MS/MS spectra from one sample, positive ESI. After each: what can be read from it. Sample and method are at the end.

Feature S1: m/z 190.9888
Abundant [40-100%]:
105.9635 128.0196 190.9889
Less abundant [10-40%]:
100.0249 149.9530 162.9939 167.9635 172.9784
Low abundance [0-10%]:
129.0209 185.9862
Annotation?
Neutral losses: H2O to 172.9784, CO to 162.9939. Eluted at 0.5 min.

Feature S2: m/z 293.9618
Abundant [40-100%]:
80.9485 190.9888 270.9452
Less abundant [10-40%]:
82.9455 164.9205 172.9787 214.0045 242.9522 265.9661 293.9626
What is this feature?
Reads as inorganic or metal-containing ion. (p = 0.80). Eluted at 0.6 min.

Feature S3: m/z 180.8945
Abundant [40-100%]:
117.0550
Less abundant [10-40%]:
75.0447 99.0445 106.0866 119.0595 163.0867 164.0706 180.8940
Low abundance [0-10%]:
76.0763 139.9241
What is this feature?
Not annotated. Eluted at 0.6 min.

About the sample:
Source given for the study: environmental samples
Acquired on: Q Exactive
Study design: Dissolved organic matter from seawater collected during a student cruise in the California Current Ecosystem was extracted on PPL cartridges and profiled by LC-MS.
Material: seawater dissolved organic matter
Setting: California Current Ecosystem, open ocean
Extract: solid-phase extraction, PPL cartridge
Title: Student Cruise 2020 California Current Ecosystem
